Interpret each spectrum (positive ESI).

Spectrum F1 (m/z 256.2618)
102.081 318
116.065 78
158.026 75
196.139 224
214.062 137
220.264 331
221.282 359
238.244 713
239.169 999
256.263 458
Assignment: Ion formula probably C16H34NO+. A better scan would help confirm this. Much of the strong signal is not assigned to this ion. Eluted at 2116 s.

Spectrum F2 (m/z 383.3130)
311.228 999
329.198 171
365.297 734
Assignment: Ion formula C23H43O4+; adduct and structure open. A better scan would help confirm this. Much of the strong signal is not assigned to this ion. Eluted at 2112 s.

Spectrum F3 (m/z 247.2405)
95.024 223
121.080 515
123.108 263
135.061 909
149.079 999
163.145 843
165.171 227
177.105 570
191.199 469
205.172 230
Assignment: Ion formula C18H31+; adduct and structure open. A better scan would help confirm this. Much of the strong signal is not assigned to this ion. Eluted at 2086 s.

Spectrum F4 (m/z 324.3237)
97.101 108 C7H13+
109.101 72 C8H13+
111.116 85 C8H15+
114.091 80 C6H12NO+
128.107 73 C7H14NO+
135.116 92 C10H15+
149.132 80 C11H17+
289.288 264 C21H37+
307.299 271 C21H39O+
324.325 999 precursor
Assignment: Ion C21H42NO+, likely [M+H]+ of C21H41NO; structure open. Eluted at 2080 s.

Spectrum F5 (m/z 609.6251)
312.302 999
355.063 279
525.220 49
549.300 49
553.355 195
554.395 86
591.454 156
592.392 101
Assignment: Reads as siloxane background ion. A better scan would help confirm this. Eluted at 2121 s.

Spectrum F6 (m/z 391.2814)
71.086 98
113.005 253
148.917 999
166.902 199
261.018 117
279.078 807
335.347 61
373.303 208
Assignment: Ion formula probably C24H39O4+. Much of the strong signal is not assigned to this ion. Eluted at 2118 s.

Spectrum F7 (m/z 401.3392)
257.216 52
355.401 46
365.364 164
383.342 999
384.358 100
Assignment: Ion formula C27H45O2+; adduct and structure open. A better scan would help confirm this. Much of the strong signal is not assigned to this ion. Eluted at 2106 s.

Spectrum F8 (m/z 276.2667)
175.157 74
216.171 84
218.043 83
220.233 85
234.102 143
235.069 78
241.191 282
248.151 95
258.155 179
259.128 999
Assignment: Ion formula probably C19H34N+. A better scan would help confirm this. Much of the strong signal is not assigned to this ion. Eluted at 2085 s.

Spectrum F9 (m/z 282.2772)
95.085 35 C7H11+
97.101 59 C7H13+
114.091 52 C6H12NO+
128.106 42 C7H14NO+
135.116 41 C10H15+
247.242 61 C18H31+
248.245 149
265.252 66 C18H33O+
266.255 132
282.278 999 precursor
Assignment: Ion formula C18H36NO+; adduct and structure open. Eluted at 2107 s.

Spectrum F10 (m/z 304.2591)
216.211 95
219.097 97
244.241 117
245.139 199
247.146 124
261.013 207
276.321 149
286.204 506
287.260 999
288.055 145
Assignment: Ion formula probably C18H35NNaO+. Another ion of the same compound would help confirm this. Much of the strong signal is not assigned to this ion. Eluted at 2094 s.

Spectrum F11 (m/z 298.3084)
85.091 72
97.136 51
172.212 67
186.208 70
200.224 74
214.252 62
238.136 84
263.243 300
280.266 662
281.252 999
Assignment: Ion formula probably C19H40NO+. Eluted at 2090 s.

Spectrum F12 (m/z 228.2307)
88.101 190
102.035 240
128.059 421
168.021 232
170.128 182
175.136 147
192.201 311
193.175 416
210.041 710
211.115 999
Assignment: Ion formula probably C14H30NO+. Much of the strong signal is not assigned to this ion. Eluted at 2117 s.

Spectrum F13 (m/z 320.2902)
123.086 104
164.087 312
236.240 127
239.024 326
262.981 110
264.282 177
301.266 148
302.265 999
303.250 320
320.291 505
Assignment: Ion formula probably C19H39NNaO+. Another ion of the same compound would help confirm this. Much of the strong signal is not assigned to this ion. Eluted at 2102 s.

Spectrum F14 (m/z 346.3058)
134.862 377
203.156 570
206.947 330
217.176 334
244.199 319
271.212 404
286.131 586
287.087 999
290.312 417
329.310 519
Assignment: Ion formula probably C21H41NNaO+. Another ion of the same compound would help confirm this. Much of the strong signal is not assigned to this ion. Eluted at 2093 s.

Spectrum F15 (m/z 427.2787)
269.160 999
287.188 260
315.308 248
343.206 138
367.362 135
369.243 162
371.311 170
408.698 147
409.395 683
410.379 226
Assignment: Ion formula probably C25H40NaO4+. Another ion of the same compound would help confirm this. Eluted at 2088 s.

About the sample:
Source: Homo sapiens
Acquired on: LTQ Orbitrap Velos
Material: Calu-3 2B4 cells
Method: lipidomics, positive mode
Time: 24 hours
Treatment: icMERS-CoV infection
Dataset: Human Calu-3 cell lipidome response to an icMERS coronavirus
